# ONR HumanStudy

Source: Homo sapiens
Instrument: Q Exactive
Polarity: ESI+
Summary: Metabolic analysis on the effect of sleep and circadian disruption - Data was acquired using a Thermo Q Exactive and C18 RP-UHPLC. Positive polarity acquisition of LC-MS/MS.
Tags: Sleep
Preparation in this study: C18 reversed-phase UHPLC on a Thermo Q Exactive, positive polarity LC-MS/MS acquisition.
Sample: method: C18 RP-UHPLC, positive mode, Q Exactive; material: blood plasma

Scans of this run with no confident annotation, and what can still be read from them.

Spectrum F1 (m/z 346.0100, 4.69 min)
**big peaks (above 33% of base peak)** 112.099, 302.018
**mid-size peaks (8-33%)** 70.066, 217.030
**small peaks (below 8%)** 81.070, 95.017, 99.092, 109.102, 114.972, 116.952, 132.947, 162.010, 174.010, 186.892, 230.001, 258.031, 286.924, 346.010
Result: Small ions: 109.102 C8H13+, 99.092 C5H11N2+, 70.066 C4H8N+. Formula: undetermined. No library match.

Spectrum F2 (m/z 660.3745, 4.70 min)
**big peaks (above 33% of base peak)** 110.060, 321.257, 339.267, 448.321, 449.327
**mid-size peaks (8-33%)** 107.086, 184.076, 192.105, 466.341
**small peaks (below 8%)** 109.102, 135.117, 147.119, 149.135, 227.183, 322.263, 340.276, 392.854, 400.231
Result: Small ions: 135.117 C10H15+, 109.102 C8H13+, 107.086 C8H11+. Formula: undetermined. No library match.

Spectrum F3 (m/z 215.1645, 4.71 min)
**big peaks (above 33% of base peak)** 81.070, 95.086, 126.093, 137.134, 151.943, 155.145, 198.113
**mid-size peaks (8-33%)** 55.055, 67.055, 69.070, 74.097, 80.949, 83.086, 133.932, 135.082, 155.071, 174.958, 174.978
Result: C12H23O3+; most likely C12H22O3 as [M+H]+. No structure assigned. Much of the strong signal is not assigned to this ion.

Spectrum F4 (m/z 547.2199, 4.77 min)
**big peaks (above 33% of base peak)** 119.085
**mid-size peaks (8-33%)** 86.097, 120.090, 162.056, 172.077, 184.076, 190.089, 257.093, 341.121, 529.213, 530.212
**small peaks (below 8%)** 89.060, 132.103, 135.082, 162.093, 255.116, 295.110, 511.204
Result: Small ions: 119.085 C9H11+, 89.060 C4H9O2+, 86.097 C5H12N+. Formula: undetermined. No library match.

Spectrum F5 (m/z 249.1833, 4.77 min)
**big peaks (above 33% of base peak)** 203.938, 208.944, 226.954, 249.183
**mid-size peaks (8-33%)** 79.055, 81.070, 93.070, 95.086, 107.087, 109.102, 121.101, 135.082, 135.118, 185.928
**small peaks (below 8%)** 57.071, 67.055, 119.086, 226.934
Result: Tentative composition C14H26NaO2+. Another ion of the same compound would help confirm this. Much of the strong signal is not assigned to this ion.

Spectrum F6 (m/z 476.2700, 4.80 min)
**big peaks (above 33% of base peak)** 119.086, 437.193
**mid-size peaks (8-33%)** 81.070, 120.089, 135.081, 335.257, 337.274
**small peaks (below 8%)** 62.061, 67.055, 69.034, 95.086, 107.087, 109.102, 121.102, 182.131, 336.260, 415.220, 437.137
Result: Small ions: 119.086 C9H11+, 95.086 C7H11+, 81.070 C6H9+. Formula: undetermined. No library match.

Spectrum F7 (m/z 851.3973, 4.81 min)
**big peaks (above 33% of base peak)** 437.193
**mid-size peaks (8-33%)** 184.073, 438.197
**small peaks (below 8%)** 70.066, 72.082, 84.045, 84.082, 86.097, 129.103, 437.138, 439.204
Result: Tentative composition C48H60NaO12+.
Annotated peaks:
- 184.073 C9H12O4+•

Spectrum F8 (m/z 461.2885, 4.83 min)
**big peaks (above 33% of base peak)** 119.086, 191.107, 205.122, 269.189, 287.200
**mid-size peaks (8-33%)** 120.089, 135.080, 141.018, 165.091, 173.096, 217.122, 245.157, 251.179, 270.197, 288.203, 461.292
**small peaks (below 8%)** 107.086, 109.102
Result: Tentative composition C27H41O6+. A better scan would help confirm this.
Annotated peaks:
- 461.292 C27H41O6+ precursor
- 287.200 C19H27O2+ loss of C8H14O4
- 269.189 C19H25O+ loss of C8H16O5
- 251.179 C19H23+
- 217.122 C14H17O2+
- 205.122 C13H17O2+
- 191.107 C12H15O2+
- 173.096 C12H13O+
- 165.091 C10H13O2+
- 141.018 C6H5O4+
- 135.080 C9H11O+
- 119.086 C9H11+
- 109.102 C8H13+
- 107.086 C8H11+

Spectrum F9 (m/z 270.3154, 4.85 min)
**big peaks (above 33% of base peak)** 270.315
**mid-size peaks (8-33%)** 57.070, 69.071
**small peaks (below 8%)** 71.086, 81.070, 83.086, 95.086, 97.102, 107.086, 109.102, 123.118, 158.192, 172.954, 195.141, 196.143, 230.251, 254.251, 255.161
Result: Ion formula C18H40N+; adduct and structure open.

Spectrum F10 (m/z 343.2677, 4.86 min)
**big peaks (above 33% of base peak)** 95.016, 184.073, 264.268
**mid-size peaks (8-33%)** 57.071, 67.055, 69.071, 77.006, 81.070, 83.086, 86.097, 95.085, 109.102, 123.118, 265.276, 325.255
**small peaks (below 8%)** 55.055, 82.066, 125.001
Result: Small ions: 109.102 C8H13+, 95.085 C7H11+, 86.097 C5H12N+, 83.086 C6H11+, 81.070 C6H9+, 69.071 C5H9+, 67.055 C5H7+, 57.071 C4H9+. Formula: undetermined. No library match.

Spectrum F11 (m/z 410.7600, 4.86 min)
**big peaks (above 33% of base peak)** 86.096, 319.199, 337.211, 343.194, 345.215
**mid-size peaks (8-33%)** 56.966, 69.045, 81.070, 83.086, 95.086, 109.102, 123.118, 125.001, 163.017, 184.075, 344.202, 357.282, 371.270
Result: Small ions: 95.086 C7H11+, 86.096 C5H12N+, 83.086 C6H11+, 81.070 C6H9+, 69.045 C3H5N2+. Formula: undetermined. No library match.

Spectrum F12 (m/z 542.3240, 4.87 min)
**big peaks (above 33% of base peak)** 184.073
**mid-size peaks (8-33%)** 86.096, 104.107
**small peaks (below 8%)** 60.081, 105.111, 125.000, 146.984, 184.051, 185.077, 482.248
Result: Probably LPC 20:5, C28H48NO7P, as [M+H]+.
Annotated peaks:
- 184.073 C5H15NO4P+
- 125.000 C2H6O4P+
- 104.107 C5H14NO+
- 86.096 C5H12N+

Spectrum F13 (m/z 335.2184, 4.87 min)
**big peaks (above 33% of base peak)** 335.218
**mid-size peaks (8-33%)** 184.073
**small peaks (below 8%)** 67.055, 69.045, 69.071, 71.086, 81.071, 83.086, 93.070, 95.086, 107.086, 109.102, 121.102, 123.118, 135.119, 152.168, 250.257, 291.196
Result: Small ions: 107.086 C8H11+, 95.086 C7H11+, 93.070 C7H9+, 83.086 C6H11+, 81.071 C6H9+, 71.086 C5H11+, 69.071 C5H9+, 69.045 C3H5N2+, 67.055 C5H7+. Formula: undetermined. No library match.

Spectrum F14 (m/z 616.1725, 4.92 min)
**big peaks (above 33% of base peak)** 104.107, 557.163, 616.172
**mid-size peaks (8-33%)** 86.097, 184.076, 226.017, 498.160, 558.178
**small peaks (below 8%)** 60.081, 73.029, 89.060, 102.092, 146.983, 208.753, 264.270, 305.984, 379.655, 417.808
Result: Small ions: 104.107 C5H14NO+, 89.060 C4H9O2+, 86.097 C5H12N+, 60.081 C3H10N+. Formula: undetermined. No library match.

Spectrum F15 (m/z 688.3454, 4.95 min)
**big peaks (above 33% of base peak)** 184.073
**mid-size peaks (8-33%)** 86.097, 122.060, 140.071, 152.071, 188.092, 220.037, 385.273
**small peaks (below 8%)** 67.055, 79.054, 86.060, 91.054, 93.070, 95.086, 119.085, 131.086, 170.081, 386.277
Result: Tentatively CCC=CCC=CCC=CCC=CCC=CCC=CCCC(=O)OC(CO)COP(=O)(O)OCCNCC1(O)OCC(O)C(O)C1O or a related isomer (C33H54NO12P, [M+H]+). A better scan would help confirm this.
Ranked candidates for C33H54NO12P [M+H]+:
- CCC=CCC=CCC=CCC=CCC=CCC=CCCC(=O)OCC(O)COP(=O)(O)OCCNCC1(O)OCC(O)C(O)C1O, p=0.26
- CCC=CCC=CCC=CCC=CCC=CCC=CCCC(=O)OC(CO)COP(=O)(O)OCCNCC1(O)OCC(O)C(O)C1O, p=0.21
- other, p=0.53
Annotated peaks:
- 220.037 C7H11NO5P+
- 188.092 C8H14NO4+
- 184.073 C5H15NO4P+
- 170.081 C8H12NO3+
- 152.071 C8H10NO2+
- 140.071 C7H10NO2+
- 131.086 C10H11+
- 122.060 C7H8NO+
- 119.085 C9H11+
- 95.086 C7H11+
- 93.070 C7H9+
- 91.054 C7H7+
- 86.097 C5H12N+
- 86.060 C4H8NO+
- 79.054 C6H7+
- 67.055 C5H7+

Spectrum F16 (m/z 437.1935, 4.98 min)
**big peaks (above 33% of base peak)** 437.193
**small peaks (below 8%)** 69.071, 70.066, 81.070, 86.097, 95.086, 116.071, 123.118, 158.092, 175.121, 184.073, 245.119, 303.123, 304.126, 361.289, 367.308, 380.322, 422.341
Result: Small ions: 158.092 C6H12N3O2+, 116.071 C5H10NO2+, 95.086 C7H11+, 86.097 C5H12N+, 81.070 C6H9+, 70.066 C4H8N+, 69.071 C5H9+. Formula candidates: C22H25N6O4+ 0.09. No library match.

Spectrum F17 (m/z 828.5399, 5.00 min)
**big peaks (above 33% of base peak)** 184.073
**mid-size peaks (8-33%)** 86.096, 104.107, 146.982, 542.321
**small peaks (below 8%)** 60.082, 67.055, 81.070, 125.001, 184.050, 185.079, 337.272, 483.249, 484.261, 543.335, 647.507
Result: Probably PC 36:5;O3, C44H78NO11P, as [M+H]+.
Annotated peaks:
- 483.249 C25H40O7P+
- 337.272 C21H37O3+
- 184.073 C5H15NO4P+
- 104.107 C5H14NO+
- 86.096 C5H12N+

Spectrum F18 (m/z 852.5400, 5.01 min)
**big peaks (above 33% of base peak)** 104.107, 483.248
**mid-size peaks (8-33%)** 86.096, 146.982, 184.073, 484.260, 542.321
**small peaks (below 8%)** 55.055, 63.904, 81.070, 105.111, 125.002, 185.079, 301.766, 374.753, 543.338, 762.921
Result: Tentative composition C44H80NNaO11P+. A better scan would help confirm this.
Annotated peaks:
- 146.982 C2H5NaO4P+
- 104.107 C5H14NO+
- 86.096 C5H12N+

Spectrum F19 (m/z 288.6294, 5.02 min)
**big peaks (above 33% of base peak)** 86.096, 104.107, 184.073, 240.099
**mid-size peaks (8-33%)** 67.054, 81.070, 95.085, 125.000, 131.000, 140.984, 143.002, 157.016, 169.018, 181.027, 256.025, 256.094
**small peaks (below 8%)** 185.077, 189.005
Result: Small ions: 86.096 C5H12N+, 81.070 C6H9+, 67.054 C5H7+. Formula: undetermined. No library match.

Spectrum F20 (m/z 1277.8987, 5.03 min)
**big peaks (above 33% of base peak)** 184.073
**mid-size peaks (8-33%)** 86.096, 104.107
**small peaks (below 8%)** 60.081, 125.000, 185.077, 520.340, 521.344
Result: Small ions: 104.107 C5H14NO+, 86.096 C5H12N+. Formula: undetermined. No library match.

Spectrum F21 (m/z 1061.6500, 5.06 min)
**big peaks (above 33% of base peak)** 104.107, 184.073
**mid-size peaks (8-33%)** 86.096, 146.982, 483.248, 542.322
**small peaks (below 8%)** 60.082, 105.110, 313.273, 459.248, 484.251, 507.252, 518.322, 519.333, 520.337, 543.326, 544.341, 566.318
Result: Tentative composition C52H100N2NaO14P2+.
Annotated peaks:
- 146.982 C2H5NaO4P+
- 104.107 C5H14NO+
- 86.096 C5H12N+

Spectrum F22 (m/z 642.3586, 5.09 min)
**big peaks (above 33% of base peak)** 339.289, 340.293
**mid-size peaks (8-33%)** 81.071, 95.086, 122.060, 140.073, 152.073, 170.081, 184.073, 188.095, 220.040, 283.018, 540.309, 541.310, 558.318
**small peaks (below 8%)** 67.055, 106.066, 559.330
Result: Small ions: 95.086 C7H11+, 81.071 C6H9+, 67.055 C5H7+. Formula: undetermined. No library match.

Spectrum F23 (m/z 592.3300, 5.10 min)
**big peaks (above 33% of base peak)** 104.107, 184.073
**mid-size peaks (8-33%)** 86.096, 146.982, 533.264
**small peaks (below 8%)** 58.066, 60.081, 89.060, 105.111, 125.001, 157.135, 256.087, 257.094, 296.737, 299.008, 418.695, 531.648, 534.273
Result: Small ions: 104.107 C5H14NO+, 86.096 C5H12N+. Formula: undetermined. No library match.

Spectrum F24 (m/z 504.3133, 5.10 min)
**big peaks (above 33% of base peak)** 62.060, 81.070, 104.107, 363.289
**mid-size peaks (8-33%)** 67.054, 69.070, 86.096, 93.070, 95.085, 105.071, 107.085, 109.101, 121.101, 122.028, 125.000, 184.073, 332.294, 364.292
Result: Small ions: 121.101 C9H13+, 109.101 C8H13+, 107.085 C8H11+, 104.107 C5H14NO+, 95.085 C7H11+, 93.070 C7H9+, 86.096 C5H12N+, 81.070 C6H9+, 69.070 C5H9+, 67.054 C5H7+, 62.060 C2H8NO+. Formula: undetermined. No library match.

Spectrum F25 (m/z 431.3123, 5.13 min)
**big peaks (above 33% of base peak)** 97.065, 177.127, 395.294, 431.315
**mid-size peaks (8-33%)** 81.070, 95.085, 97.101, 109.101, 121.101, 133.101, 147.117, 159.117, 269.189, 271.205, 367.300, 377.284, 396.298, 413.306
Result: C22H43N2O6+; most likely C22H42N2O6 as [M+H]+. No structure assigned. Likely class: Carboxylic acids and derivatives. A better scan would help confirm this.
Ranked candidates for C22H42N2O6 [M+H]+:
- N-3-hydroxy-13-methyl-hexadecanoyl glycyl-serine, CC(C)CCCCCCCCCCCC(O)CC(=O)NCC(=O)NC(CO)C(=O)O, p=0.30
- CCCCCCCCCCCCCCC(O)CC(=O)NCC(=O)NC(CO)C(=O)O (in silico), p=0.03
- CCCC(C)CCCCCCCCCC(O)CC(=O)NCC(=O)NC(CO)C(=O)O, p=0.03
- other, p=0.64
Annotated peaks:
- 431.315 C22H43N2O6+ precursor
- 271.205 C19H27O+ loss of C3H16N2O5
- 269.189 C19H25O+ loss of C3H18N2O5
- 177.127 C12H17O+
- 159.117 C12H15+
- 147.117 C11H15+
- 133.101 C10H13+
- 121.101 C9H13+
- 109.101 C8H13+
- 97.101 C7H13+
- 97.065 C6H9O+
- 95.085 C7H11+
- 81.070 C6H9+
